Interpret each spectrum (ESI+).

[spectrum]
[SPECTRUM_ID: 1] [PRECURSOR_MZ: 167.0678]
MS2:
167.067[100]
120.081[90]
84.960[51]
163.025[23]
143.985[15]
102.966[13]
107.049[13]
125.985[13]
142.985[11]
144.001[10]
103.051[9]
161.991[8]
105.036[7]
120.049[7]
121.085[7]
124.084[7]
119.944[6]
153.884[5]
Reads as inorganic or metal-containing ion. A better scan would help confirm this. Estimated probability 0.78. Eluted at 0.6 min.

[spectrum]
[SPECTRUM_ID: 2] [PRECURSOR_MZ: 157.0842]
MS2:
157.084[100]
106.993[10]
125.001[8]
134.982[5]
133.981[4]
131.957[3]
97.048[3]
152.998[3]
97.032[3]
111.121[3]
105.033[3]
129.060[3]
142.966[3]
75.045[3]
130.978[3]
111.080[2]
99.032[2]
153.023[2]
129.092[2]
Tentative composition C6H14NaO3+. The call may need more than this one scan. Eluted at 0.6 min.

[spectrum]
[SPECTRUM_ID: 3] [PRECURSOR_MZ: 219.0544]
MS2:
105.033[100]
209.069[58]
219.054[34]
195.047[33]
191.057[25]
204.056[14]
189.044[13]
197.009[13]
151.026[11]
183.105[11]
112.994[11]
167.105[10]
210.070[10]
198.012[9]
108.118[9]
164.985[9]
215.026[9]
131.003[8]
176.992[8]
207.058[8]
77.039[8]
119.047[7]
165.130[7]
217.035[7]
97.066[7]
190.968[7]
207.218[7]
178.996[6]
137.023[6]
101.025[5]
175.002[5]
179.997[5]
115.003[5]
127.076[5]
Tentative composition C14H7N2O+. Possibly formed in the source. Eluted at 0.7 min.

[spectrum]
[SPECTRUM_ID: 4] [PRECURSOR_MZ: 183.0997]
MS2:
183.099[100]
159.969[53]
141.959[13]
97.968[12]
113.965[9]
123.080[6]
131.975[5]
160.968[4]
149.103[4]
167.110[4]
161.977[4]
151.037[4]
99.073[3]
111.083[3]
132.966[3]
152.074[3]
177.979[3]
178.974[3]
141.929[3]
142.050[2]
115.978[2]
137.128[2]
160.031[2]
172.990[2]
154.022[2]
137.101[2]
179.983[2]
Reads as inorganic or metal-containing ion. Estimated probability 0.80. Eluted at 0.9 min.

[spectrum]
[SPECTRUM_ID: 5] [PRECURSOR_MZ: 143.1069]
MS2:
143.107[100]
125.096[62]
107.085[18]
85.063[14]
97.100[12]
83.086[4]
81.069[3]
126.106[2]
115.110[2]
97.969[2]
Ion C8H15O2+, likely [M+H]+ of C8H14O2; structure open. A better scan would help confirm this. Estimated probability 0.74. Eluted at 0.9 min.
Peak formulas, by exact mass: 143.107 C8H15O2+ precursor; 125.096 C8H13O+ loss of H2O; 107.085 C8H11+ loss of 2 H2O; 83.086 C6H11+ loss of C2H4O2; 81.069 C6H9+ loss of C2H6O2

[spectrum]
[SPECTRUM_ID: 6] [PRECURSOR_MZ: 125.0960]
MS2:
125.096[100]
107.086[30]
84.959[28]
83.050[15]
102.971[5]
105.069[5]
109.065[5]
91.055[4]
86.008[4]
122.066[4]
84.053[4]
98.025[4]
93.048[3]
Composition C8H13O+; not identified further. A better scan would help confirm this. Eluted at 1.0 min.

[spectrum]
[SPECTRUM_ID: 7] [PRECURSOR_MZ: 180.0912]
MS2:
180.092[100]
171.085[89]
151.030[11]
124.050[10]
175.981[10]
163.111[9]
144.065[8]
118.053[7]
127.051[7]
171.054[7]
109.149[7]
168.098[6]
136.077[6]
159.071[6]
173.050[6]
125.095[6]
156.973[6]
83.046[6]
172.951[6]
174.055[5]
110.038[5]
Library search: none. Formula: undetermined. Eluted at 1.0 min.

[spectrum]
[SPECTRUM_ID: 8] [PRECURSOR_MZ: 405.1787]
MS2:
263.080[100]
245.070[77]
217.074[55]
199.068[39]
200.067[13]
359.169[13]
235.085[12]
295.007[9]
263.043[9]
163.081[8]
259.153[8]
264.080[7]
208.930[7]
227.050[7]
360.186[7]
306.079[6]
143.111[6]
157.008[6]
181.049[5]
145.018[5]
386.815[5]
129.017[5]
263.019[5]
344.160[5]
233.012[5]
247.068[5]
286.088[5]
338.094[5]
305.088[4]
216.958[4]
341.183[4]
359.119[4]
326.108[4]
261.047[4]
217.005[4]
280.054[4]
Tentative composition C24H25N2O4+. A better scan would help confirm this. Estimated probability 0.72. Eluted at 1.0 min.
Peak formulas, by exact mass: 286.088 C19H12NO2+; 263.080 C16H11N2O2+; 245.070 C16H9N2O+; 235.085 C15H11N2O+; 181.049 C9H9O4+; 129.017 C5H5O4+

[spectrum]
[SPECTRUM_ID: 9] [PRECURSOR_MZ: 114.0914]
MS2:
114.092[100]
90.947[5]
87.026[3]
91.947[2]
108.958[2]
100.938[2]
Composition C6H12NO+; not identified further. Eluted at 1.0 min.

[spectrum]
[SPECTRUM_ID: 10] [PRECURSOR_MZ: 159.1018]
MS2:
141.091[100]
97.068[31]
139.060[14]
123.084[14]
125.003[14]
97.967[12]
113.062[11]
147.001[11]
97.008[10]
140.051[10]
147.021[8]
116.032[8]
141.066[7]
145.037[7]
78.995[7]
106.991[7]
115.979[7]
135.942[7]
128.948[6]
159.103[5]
Tentative composition C8H15O3+. Eluted at 1.1 min.

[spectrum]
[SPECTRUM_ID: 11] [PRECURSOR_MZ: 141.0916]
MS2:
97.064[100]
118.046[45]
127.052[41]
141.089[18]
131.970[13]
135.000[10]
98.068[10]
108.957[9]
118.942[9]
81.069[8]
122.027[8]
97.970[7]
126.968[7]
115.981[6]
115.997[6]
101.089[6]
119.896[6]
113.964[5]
Composition C8H13O2+; not identified further. A better scan would help confirm this. Eluted at 1.1 min.

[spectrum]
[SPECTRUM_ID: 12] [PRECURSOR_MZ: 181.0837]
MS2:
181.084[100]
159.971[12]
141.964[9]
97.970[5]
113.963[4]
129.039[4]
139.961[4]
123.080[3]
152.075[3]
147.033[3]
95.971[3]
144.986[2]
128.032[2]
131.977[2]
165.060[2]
Reads as inorganic or metal-containing ion. A better scan would help confirm this. Estimated probability 0.78. Eluted at 1.1 min.

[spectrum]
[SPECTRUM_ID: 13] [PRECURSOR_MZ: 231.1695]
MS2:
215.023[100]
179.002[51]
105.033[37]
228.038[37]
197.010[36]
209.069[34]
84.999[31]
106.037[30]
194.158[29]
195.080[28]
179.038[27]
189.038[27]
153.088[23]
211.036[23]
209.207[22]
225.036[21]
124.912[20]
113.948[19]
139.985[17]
Tentative composition C11H23N2O3+. A better scan would help confirm this. Some main peaks are unassigned, so the spectrum may be mixed. Eluted at 1.2 min.

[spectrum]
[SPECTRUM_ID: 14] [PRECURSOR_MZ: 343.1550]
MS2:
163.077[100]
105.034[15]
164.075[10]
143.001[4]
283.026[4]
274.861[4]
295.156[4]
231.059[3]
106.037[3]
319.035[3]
Composition C20H23O5+; not identified further. A better scan would help confirm this. Eluted at 1.3 min.

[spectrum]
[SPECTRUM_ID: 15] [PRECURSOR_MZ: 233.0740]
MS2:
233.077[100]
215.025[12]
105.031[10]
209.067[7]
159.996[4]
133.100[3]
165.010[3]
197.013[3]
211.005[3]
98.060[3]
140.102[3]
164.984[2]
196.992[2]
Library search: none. Formula: undetermined. Neutral losses: C5H8 to 165.010. Small ions: 133.100 C10H13+. Eluted at 1.4 min.

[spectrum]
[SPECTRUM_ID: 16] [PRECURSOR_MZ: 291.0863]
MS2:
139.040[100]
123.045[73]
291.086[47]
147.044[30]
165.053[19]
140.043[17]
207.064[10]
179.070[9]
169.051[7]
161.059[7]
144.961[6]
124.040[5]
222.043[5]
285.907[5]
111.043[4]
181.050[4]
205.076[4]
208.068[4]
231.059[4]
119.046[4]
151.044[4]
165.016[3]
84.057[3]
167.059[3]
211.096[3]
Composition C15H15O6+; not identified further. A better scan would help confirm this. Eluted at 1.6 min.

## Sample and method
Organism or sample type: Homo sapiens
Mass spectrometer: maXis
Material: feces
Study: Danone fermentation study
Keywords: fecal, fermentation, fermented foods
